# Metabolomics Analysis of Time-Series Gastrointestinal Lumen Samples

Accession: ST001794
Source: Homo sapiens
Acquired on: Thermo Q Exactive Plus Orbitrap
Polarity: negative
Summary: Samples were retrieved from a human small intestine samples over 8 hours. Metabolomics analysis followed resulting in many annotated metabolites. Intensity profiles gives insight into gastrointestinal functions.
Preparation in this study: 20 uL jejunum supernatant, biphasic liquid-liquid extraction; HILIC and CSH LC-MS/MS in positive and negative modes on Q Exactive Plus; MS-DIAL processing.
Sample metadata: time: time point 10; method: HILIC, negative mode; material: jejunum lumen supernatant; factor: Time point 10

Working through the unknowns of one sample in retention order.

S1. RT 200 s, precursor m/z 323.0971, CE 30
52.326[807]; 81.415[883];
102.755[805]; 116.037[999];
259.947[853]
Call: Ion formula probably C12H19O10-. This scan alone may not settle the call. Some main peaks are unassigned, so the spectrum may be mixed.

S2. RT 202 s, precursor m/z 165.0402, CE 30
101.005[8]; 121.028[88] [C5H3N3O-•];
122.034[69] [C5H4N3O- loss of HNCO]; 140.044[13];
150.017[56]; 165.040[999] [C6H5N4O2- (precursor)]
Call: Ion C6H5N4O2-, likely [M-H]- of C6H6N4O2; structure open.
Chance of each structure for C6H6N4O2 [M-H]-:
7-methylxanthine, Cn1cnc2nc(O)nc(O)c21: 27%
3-Methylxanthine, Cn1c(=O)[nH]c(=O)c2[nH]cnc21: 4%
none of these: 69%

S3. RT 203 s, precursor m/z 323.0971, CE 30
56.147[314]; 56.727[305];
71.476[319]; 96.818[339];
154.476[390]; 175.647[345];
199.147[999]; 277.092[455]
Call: Ion formula probably C12H19O10-. This scan alone may not settle the call. Some main peaks are unassigned, so the spectrum may be mixed.

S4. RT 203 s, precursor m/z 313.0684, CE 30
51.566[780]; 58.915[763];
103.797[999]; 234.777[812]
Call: The ion is C11H18ClO8-. Another ion of the same compound would help confirm this. Some main peaks are unassigned, so the spectrum may be mixed.

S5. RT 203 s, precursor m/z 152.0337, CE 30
66.033[335] [C4H4N- loss of C3H2O3]; 108.044[999] [C6H6NO- loss of CO2];
152.034[139] [C7H6NO3- (precursor)]
Call: Ion C7H6NO3-, likely [M-H]- of C7H7NO3; structure open.
Chance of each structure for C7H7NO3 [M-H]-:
4-aminosalicylic acid, Nc1ccc(C(=O)O)c(O)c1: 14%
3-amino-5-hydroxybenzoic acid, Nc1cc(O)cc(C(=O)O)c1: 9%
5-acetyl-1H-pyrrole-3-carboxylic acid, CC(=O)c1cc(C(=O)O)c[nH]1: 7%
7-oxo-1-azabicyclo[3.2.0]hept-2-ene-2-carboxylic acid, O=C(O)C1=CCC2CC(=O)N12: 4%
CC(=O)c1c[nH]cc1C(=O)O (in silico): 3%
none of these: 63%

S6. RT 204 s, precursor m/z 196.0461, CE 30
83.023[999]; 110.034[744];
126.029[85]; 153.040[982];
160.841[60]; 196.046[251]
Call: Formula candidates: C6H6N5O3- (94% of fragment height). Mass differences fit HNCO to 153.040. Small ions: 110.034 C4H4N3O-, 83.023 C3H3N2O-.

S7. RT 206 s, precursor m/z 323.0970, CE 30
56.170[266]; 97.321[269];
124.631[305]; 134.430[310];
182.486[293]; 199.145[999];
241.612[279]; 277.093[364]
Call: Ion formula probably C12H19O10-. This scan alone may not settle the call. Some main peaks are unassigned, so the spectrum may be mixed.

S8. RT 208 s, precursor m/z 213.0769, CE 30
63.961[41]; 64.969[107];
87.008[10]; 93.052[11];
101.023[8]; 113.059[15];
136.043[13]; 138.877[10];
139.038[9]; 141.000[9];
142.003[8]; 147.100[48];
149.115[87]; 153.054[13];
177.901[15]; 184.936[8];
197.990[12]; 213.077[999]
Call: Small ions: 101.023 C4H5O3-, 87.008 C3H3O3-.

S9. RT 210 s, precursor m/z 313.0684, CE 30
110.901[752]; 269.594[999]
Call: Ion formula probably C11H18ClO8-. Another ion of the same compound would help confirm this. Some main peaks are unassigned, so the spectrum may be mixed.

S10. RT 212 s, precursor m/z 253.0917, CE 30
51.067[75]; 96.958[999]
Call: Ion formula probably C9H17O8-. This scan alone may not settle the call.

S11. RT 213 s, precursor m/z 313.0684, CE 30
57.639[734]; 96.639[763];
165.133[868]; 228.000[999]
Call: The ion is C11H18ClO8-. Another ion of the same compound would help confirm this. Some main peaks are unassigned, so the spectrum may be mixed.

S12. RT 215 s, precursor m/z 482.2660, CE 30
74.023[282] [C2H4NO2-]; 91.095[43];
186.808[43]; 270.111[160];
412.334[42]; 446.289[999] [C26H40NO5- loss of HCl]
Call: Ion formula probably C26H41ClNO5-.
Chance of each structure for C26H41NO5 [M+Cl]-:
7-oxo-glycolithocholate, CC(CCC(=O)NCC(=O)O)C1CCC2C3C(=O)CC4CC(O)CCC4(C)C3CCC12C: 18%
none of these: 82%

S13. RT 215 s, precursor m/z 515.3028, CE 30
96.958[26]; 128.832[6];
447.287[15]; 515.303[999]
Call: Ion C27H47O7S-, likely [M-H]- of C27H48O7S; structure open.

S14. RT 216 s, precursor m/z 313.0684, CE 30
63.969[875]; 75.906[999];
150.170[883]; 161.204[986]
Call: Ion formula probably C11H18ClO8-. Another ion of the same compound would help confirm this. Some main peaks are unassigned, so the spectrum may be mixed.

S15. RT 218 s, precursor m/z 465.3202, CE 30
73.028[83] [C3H5O2-]; 435.309[491] [C26H43O5- loss of CH2O];
447.311[103]; 465.320[999] [C27H45O6- (precursor)]
Call: Ion formula probably C27H45O6-. Class: Steroids and steroid derivatives.

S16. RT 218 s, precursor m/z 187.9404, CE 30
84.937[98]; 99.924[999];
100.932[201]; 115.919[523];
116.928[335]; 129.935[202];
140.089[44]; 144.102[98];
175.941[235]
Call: Likely inorganic or metal-containing ion.

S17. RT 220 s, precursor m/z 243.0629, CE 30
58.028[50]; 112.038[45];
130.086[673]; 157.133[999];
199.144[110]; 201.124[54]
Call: Ion formula probably C8H16ClO6-. Another ion of the same compound would help confirm this.

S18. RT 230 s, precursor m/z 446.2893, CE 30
74.023[510] [C2H4NO2-]; 402.300[32] [C25H40NO3- loss of CO2];
446.289[999] [C26H40NO5- (precursor)]
Call: Ion formula probably C26H40NO5-.
Chance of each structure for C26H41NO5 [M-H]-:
7-oxo-glycolithocholate, CC(CCC(=O)NCC(=O)O)C1CCC2C3C(=O)CC4CC(O)CCC4(C)C3CCC12C: 21%
CC(CCC(=O)NCC(=O)O)C1CCC2C3CCC4CC(=O)CCC4(C)C3CC(O)C12C (in silico): 4%
none of these: 75%

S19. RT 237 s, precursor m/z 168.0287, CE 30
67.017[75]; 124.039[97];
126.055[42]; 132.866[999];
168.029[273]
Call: The ion is C7H6NO4-. Some main peaks are unassigned, so the spectrum may be mixed.

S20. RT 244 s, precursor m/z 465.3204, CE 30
304.187[21]; 435.310[514] [C26H43O5- loss of CH2O];
447.311[102]; 465.320[999] [C27H45O6- (precursor)]
Call: Ion formula probably C27H45O6-. Class: Steroids and steroid derivatives.

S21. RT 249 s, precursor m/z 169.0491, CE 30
54.041[30]; 97.028[384] [C5H5O2- loss of C3H4O2];
125.059[584] [C7H9O2- loss of CO2]; 132.866[242];
134.864[693]; 151.038[443] [C8H7O3- loss of H2O];
169.049[999] [C8H9O4- (precursor)]
Call: Ion C8H9O4-, likely [M-H]- of C8H10O4; structure open.
Chance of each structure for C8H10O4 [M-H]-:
cyclohex-4-ene-1,2-dicarboxylic acid, O=C(O)C1CC=CCC1C(=O)O: 8%
Ficifuranone B, CC1=C(CCC(=O)O)COC1=O: 6%
none of these: 86%

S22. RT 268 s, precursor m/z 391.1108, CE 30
180.027[80]; 195.051[999] [C7H7N4O3-]
Call: Ion formula probably C14H15N8O6-.
